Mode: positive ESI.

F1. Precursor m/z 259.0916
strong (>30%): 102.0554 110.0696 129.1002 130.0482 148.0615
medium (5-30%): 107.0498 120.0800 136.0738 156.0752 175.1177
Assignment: Ion formula C10H15N2O6+; adduct and structure open. A better scan would help confirm this. Eluted at 199 s.

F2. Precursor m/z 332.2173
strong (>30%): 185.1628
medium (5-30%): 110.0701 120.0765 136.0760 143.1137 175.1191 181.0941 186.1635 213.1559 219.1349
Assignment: Ion formula probably C15H30N3O5+. Eluted at 179 s.

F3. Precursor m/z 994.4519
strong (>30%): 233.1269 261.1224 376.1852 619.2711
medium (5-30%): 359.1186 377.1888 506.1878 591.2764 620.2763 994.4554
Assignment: Ion formula probably C47H64N9O15+. (p = 0.61). Eluted at 372 s.
Assigned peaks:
233.1269 C13H17N2O2+
261.1224 C14H17N2O3+
994.4554 C47H64N9O15+ precursor

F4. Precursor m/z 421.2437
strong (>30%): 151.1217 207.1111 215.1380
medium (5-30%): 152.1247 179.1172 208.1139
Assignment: Likely formula C21H32N4O5 ([M+H]+, ion C21H33N4O5+). Likely class: Carboxylic acids and derivatives. (p = 0.83). Eluted at 380 s.
Assigned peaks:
151.1217 C9H15N2+
179.1172 C10H15N2O+
207.1111 C11H15N2O2+
215.1380 C10H19N2O3+

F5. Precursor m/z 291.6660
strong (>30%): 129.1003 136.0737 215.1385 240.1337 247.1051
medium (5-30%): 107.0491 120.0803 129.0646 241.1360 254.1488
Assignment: Unknown. Eluted at 181 s.

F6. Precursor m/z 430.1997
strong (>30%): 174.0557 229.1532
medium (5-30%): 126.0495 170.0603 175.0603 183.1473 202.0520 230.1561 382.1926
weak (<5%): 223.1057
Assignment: Likely formula C19H31N3O6S ([M+H]+, ion C19H32N3O6S+). Likely class: Carboxylic acids and derivatives. (p = 0.87). Eluted at 375 s.
Assigned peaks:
170.0603 C11H8NO+
202.0520 C8H12NO3S+
223.1057 C11H15N2O3+
229.1532 C11H21N2O3+

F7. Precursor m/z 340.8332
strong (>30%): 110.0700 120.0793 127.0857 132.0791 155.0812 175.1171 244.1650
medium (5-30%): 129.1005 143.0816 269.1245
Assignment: Unassigned. Eluted at 199 s.

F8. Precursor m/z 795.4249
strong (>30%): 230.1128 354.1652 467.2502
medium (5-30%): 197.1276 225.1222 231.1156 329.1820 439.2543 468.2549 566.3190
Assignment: Likely formula C36H58N8O12 ([M+H]+, ion C36H59N8O12+). (p = 0.79). Eluted at 348 s.
Assigned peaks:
197.1276 C10H17N2O2+
225.1222 C11H17N2O3+
Chance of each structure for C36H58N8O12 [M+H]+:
CCC(C)C(NC(=O)C(CCC(=O)O)NC(=O)C(CC(C)C)NC(=O)C1CCC(=O)N1)C(=O)NC(C(=O)N1CCCC1C(=O)NC(CC(N)=O)C(=O)O)C(C)C (in silico): 0.08
CCC(C)C(NC(=O)C1CCC(=O)N1)C(=O)NC(CCC(=O)O)C(=O)NC(C(=O)NC(C(=O)N1CCCC1C(=O)NC(CC(N)=O)C(=O)O)C(C)C)C(C)CC (in silico): 0.03
none of these: 0.89

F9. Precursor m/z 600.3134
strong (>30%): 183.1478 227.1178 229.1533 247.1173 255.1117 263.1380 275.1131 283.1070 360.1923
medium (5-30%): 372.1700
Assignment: Ion formula probably C29H42N7O7+. (p = 0.51). Eluted at 378 s.
Assigned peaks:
183.1478 C10H19N2O+
227.1178 C14H15N2O+
229.1533 C11H21N2O3+
255.1117 C15H15N2O2+
263.1380 C14H19N2O3+
283.1070 C16H15N2O3+

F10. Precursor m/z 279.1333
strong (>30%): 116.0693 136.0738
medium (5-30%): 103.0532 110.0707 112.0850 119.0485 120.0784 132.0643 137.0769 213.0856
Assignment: Ion formula probably C14H19N2O4+. A better scan would help confirm this. Eluted at 177 s.

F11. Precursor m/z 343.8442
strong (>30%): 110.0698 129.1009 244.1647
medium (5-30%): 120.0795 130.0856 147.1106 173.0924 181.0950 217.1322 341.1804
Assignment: Fragments with one fitting formula: 120.0795 C8H10N+. Eluted at 183 s.

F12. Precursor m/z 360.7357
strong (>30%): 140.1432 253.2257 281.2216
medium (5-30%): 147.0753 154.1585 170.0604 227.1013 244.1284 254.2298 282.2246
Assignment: Fragments with one fitting formula: 154.1585 C10H20N+, 147.0753 C5H11N2O3+, 140.1432 C9H18N+. Eluted at 377 s.

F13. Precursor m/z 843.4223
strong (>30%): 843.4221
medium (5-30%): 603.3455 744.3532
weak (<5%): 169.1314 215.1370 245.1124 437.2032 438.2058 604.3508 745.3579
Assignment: Likely formula C38H60N8O12 ([M+Na]+, ion C38H60N8NaO12+). This ion alone may not settle the call. (p = 0.86). Eluted at 329 s.

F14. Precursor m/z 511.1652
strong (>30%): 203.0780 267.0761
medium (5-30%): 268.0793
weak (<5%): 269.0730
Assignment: Ion formula probably C20H32N4NaO6S2+. Likely class: Carboxylic acids and derivatives. (p = 0.88). Eluted at 174 s.

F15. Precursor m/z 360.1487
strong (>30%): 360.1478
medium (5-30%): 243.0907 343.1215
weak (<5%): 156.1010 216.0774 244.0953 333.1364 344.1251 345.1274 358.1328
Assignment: Mass differences fit NH3 to 343.1215, HCN to 333.1364. Candidate ion formulas, none certain: C15H27N3O3PS+ 0.43; C20H23N3NaS+ 0.10. Eluted at 350 s.

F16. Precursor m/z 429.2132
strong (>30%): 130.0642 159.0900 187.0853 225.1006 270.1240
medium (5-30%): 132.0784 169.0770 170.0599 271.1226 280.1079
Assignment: Likely formula C22H28N4O5 ([M+H]+, ion C22H29N4O5+). (p = 0.79). Eluted at 363 s.
Assigned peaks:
130.0642 C9H8N+
170.0599 C11H8NO+
187.0853 C11H11N2O+
225.1006 C14H13N2O+
271.1226 C19H15N2+
280.1079 C16H14N3O2+
Chance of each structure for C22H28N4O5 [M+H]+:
CC(C)CC(NC(=O)C(Cc1c[nH]c2ccccc12)NC(=O)C1CCC(=O)N1)C(=O)O (in silico): 0.08
CCC(C)C(NC(=O)C(Cc1c[nH]c2ccccc12)NC(=O)C1CCC(=O)N1)C(=O)O (in silico): 0.04
none of these: 0.88

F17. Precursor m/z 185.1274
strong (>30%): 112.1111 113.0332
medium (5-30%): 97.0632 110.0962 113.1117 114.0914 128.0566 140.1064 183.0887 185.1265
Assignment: Likely formula C9H16N2O2 ([M+H]+, ion C9H17N2O2+). (p = 0.81). Eluted at 271 s.
Assigned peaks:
110.0962 C7H12N+ loss of C2H5NO2
112.1111 C7H14N+ loss of C2H3NO2
113.0332 C4H5N2O2+ loss of C5H12
114.0914 C6H12NO+ loss of C3H5NO
140.1064 C8H14NO+ loss of CH3NO
185.1265 C9H17N2O2+ precursor
Chance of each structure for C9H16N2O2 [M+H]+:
3-methyl-6-(2-methylpropyl)piperazine-2,5-dione, CC(C)CC1NC(=O)C(C)NC1=O: 0.10
3-[(2S)-Butan-2-yl]-6-methylpiperazine-2,5-dione, CCC(C)C1NC(=O)C(C)NC1=O: 0.08
none of these: 0.82

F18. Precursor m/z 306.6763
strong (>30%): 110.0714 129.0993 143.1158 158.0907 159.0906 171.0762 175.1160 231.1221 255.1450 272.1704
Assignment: Not annotated. Eluted at 187 s.

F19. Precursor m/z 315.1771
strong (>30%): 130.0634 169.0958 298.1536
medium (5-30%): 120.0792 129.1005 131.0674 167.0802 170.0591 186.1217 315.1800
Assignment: No annotation. Eluted at 202 s.

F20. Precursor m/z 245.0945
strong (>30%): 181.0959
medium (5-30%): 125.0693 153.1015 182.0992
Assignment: [M+H]+ of C10H16N2O3S; a weak lead is Cyclo(L-Pro-OMet), C[S+]([O-])CCC1NC(=O)C2CCCN2C1=O or something close to it. Likely class: Carboxylic acids and derivatives. (p = 0.63). Eluted at 175 s.
Assigned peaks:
153.1015 C8H13N2O+ loss of C2H4O2S
181.0959 C9H13N2O2+ loss of CH4OS
Chance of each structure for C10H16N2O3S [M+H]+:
Cyclo(L-Pro-OMet), C[S+]([O-])CCC1NC(=O)C2CCCN2C1=O: 0.63
none of these: 0.37

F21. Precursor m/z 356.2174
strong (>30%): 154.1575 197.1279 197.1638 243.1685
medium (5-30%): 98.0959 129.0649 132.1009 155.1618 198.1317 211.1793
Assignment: Ion formula probably C17H30N3O5+. (p = 0.66). Eluted at 334 s.
Assigned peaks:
98.0959 C6H12N+
129.0649 C5H9N2O2+
132.1009 C6H14NO2+
197.1279 C10H17N2O2+
197.1638 C11H21N2O+
211.1793 C12H23N2O+
243.1685 C12H23N2O3+

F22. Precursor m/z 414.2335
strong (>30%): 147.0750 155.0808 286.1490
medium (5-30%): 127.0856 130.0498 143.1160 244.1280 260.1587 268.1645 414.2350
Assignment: [M+H]+ of C18H31N5O6; a weak lead is CC(C)CC(NC(=O)CNC(=O)C1CCCN1)C(=O)NC(CCC(N)=O)C(=O)O or something close to it. Likely class: Polypeptides. (p = 0.51). Eluted at 189 s.
Assigned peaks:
127.0856 C6H11N2O+
130.0498 C5H8NO3+
155.0808 C7H11N2O2+
244.1280 C10H18N3O4+
260.1587 C11H22N3O4+
268.1645 C13H22N3O3+
286.1490 C11H20N5O4+
414.2350 C18H32N5O6+ precursor
Chance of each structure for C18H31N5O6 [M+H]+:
CC(C)CC(NC(=O)CNC(=O)C1CCCN1)C(=O)NC(CCC(N)=O)C(=O)O: 0.19
CCC(C)C(NC(=O)CNC(=O)C1CCCN1)C(=O)NC(CCC(N)=O)C(=O)O (in silico): 0.05
none of these: 0.76

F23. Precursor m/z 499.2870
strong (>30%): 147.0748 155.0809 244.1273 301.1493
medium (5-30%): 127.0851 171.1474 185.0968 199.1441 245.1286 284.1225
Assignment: Likely formula C22H38N6O7 ([M+H]+, ion C22H39N6O7+). Likely class: Polypeptides. (p = 0.86). Eluted at 185 s.
Assigned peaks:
155.0809 C7H11N2O2+
199.1441 C10H19N2O2+
284.1225 C12H18N3O5+
301.1493 C12H21N4O5+
Chance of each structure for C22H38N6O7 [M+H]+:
CC(C)C(N)C(=O)NC(C(=O)NCC(=O)N1CCCC1C(=O)NC(CCC(N)=O)C(=O)O)C(C)C (in silico): 0.17
none of these: 0.83

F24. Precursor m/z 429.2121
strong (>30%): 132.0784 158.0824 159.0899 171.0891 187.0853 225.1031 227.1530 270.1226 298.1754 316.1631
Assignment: Reads as calcium adduct ion (CaC18H35N3O6+). (p = 0.55). Eluted at 364 s.

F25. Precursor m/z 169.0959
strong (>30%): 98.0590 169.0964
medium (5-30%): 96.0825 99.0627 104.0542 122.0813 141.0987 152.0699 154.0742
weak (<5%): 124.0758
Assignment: Ion formula C8H13N2O2+; adduct and structure open. A better scan would help confirm this. Eluted at 183 s.

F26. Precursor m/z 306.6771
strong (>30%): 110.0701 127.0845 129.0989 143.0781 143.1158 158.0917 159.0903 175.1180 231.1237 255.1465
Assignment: No annotation. Eluted at 189 s.

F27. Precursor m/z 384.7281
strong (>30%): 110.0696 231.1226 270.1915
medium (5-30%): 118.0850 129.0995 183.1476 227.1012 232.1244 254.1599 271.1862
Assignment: Fragments with one fitting formula: 118.0850 C5H12NO2+. Eluted at 192 s.

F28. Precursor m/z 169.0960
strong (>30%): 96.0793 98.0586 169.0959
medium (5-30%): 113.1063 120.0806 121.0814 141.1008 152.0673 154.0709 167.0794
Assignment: Ion formula C8H13N2O2+; adduct and structure open. A better scan would help confirm this. Eluted at 185 s.

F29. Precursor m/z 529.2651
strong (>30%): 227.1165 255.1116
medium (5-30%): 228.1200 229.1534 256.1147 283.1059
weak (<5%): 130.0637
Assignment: Ion formula probably C27H37N4O7+. This ion alone may not settle the call. (p = 0.86). Eluted at 389 s.
Assigned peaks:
130.0637 C9H8N+
227.1165 C14H15N2O+
229.1534 C11H21N2O3+
255.1116 C15H15N2O2+
283.1059 C16H15N2O3+

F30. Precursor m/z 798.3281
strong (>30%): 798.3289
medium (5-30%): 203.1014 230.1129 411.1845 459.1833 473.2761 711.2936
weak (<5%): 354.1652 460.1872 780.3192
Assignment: Ion formula probably C35H49N7NaO13+. (p = 0.51). Eluted at 344 s.
Assigned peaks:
780.3192 C35H47N7NaO12+ loss of H2O
798.3289 C35H49N7NaO13+ precursor

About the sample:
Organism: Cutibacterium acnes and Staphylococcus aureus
Instrument: maXis
Method: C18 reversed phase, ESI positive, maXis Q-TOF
Setting: anaerobic culture
Treatment: coculture
Material: culture supernatant XAD16 extract
Strain: KPA171202 and JE2
Medium: BHI liquid medium
Dataset: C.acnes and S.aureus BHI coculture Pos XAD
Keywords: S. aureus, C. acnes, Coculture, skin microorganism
